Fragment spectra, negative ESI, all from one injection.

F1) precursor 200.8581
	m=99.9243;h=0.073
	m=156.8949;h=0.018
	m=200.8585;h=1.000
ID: Reads as inorganic or metal-containing ion. A better scan would help confirm this. Confidence 0.78. RT 6.6 min. Collision energy 21.5.

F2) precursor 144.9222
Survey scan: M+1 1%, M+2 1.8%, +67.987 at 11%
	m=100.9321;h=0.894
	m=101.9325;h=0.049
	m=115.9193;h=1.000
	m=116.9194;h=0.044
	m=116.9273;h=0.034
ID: Reads as inorganic or metal-containing ion. Confidence 0.80. RT 6.6 min. Collision energy 21.5.

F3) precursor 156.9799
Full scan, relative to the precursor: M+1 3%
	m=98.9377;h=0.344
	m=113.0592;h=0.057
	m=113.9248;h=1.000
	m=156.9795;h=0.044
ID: Reads as inorganic or metal-containing ion. Confidence 0.80. RT 6.6 min. Collision energy 21.5.

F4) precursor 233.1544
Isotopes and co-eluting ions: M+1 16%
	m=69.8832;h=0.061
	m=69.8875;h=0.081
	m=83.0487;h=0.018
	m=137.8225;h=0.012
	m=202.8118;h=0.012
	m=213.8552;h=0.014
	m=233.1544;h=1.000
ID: Best ion formula, uncertain: C15H21O2-. May be an in-source fragment. RT 6.6 min. Collision energy 21.5.

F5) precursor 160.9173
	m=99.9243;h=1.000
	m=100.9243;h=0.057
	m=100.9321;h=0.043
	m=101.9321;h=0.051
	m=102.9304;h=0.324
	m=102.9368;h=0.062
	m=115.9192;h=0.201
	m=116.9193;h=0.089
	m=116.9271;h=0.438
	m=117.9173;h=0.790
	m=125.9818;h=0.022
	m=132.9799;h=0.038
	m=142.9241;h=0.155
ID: Reads as inorganic or metal-containing ion. Confidence 0.80. The spectrum may be mixed. RT 6.7 min. Collision energy 21.5.

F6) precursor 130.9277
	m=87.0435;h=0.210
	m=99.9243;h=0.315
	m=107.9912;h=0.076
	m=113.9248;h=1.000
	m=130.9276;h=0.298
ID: Reads as inorganic or metal-containing ion. Confidence 0.80. RT 6.7 min. Collision energy 21.5.

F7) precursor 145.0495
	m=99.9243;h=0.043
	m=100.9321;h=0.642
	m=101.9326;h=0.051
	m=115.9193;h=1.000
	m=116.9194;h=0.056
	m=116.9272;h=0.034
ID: Reads as inorganic or metal-containing ion. Confidence 0.80. The spectrum may be mixed. RT 6.7 min. Collision energy 21.5.

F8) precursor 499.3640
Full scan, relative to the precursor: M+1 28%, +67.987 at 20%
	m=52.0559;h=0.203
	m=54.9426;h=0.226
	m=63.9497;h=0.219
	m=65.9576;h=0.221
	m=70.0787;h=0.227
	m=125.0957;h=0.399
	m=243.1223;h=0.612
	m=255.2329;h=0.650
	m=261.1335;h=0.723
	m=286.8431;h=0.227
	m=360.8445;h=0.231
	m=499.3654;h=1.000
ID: Best ion formula, uncertain: C28H51O7-. RT 6.7 min. Collision energy 21.5.

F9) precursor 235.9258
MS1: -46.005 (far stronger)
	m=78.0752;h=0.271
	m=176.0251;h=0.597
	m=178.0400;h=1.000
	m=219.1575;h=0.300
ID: Reads as inorganic or metal-containing ion. A better scan would help confirm this. Confidence 0.78. RT 6.7 min. Collision energy 21.5.

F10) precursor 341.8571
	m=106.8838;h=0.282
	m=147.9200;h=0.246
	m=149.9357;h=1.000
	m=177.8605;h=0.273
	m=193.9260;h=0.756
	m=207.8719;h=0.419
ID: Reads as inorganic or metal-containing ion. Confidence 0.80. RT 6.7 min. Collision energy 21.5.

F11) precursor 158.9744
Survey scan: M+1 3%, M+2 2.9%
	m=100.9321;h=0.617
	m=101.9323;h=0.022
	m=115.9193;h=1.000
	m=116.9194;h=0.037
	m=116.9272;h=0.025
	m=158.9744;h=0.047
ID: Reads as inorganic or metal-containing ion. Confidence 0.80. RT 6.7 min. Collision energy 21.5.

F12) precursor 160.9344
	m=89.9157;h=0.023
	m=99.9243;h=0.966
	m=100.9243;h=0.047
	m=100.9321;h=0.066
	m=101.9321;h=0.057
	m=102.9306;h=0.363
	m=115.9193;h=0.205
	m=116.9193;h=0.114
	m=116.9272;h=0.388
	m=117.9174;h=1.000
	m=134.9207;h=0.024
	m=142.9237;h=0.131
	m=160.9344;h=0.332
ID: Reads as inorganic or metal-containing ion. Confidence 0.80. The spectrum may be mixed. RT 6.7 min. Collision energy 21.5.

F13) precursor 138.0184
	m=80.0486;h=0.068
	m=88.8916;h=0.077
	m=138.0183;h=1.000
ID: Reads as inorganic or metal-containing ion. A better scan would help confirm this. Confidence 0.78. RT 6.7 min. Collision energy 21.5.

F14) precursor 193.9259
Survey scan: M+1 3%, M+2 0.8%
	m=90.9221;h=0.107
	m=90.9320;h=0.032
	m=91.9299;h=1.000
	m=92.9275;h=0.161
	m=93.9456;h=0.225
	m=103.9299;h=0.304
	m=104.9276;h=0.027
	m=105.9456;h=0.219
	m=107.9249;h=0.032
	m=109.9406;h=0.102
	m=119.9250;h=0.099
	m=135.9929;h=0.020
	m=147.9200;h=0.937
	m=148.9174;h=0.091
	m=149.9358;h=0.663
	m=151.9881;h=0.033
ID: Reads as inorganic or metal-containing ion. Confidence 0.80. RT 6.7 min. Collision energy 21.5.

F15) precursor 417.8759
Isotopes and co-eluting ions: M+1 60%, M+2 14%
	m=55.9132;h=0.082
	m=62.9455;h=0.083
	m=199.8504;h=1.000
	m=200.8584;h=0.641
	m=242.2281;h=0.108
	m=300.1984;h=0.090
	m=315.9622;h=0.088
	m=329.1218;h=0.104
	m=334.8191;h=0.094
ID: Reads as inorganic or metal-containing ion. Confidence 0.65. RT 6.7 min. Collision energy 21.5.

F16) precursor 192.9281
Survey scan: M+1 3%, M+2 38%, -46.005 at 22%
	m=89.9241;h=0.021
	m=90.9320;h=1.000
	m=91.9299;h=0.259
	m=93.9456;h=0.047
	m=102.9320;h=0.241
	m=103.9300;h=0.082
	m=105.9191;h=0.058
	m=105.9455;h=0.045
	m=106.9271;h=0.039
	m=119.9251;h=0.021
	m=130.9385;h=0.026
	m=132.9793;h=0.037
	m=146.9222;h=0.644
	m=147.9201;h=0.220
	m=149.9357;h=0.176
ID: Reads as inorganic or metal-containing ion. Confidence 0.80. RT 6.7 min. Collision energy 21.5.

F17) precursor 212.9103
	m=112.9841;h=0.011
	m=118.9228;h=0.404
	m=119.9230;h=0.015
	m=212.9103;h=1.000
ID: Reads as inorganic or metal-containing ion. Confidence 0.80. RT 6.7 min. Collision energy 21.5.

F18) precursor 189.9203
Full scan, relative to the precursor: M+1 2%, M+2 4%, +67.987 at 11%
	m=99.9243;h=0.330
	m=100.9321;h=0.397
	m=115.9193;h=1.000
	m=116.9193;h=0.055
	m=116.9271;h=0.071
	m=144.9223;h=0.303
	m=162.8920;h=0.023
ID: Reads as inorganic or metal-containing ion. Confidence 0.80. RT 6.7 min. Collision energy 21.5.

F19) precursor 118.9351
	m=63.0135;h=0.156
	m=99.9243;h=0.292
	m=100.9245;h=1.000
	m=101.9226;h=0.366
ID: Reads as inorganic or metal-containing ion. A better scan would help confirm this. Confidence 0.78. The spectrum may be mixed. RT 6.7 min. Collision energy 21.5.

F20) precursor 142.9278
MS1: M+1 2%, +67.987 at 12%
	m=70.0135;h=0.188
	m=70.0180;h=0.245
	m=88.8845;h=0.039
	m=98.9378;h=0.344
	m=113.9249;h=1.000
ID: Reads as inorganic or metal-containing ion. Confidence 0.80. RT 6.8 min. Collision energy 21.5.

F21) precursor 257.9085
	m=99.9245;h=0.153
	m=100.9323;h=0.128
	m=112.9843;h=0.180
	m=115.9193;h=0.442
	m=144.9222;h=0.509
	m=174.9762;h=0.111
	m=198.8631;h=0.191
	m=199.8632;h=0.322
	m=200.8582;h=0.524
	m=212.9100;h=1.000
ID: Reads as inorganic or metal-containing ion. Confidence 0.80. RT 6.8 min. Collision energy 21.5.

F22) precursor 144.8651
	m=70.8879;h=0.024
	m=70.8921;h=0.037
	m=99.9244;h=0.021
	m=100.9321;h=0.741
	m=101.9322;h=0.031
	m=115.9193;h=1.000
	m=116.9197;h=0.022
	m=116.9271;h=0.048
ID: Reads as inorganic or metal-containing ion. Confidence 0.80. The spectrum may be mixed. RT 6.8 min. Collision energy 21.5.

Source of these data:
Sample origin: Solanum lycopersicum
Acquired on: Thermo Q Exactive Plus Orbitrap
Study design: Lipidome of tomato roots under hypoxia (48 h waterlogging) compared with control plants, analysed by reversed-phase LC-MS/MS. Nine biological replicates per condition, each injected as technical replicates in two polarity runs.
Treatment: hypoxia (48 h waterlogging)
Strain: Moneymaker
Method: C30 reversed phase, negative mode
Extract: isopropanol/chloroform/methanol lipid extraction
Material: roots
Project: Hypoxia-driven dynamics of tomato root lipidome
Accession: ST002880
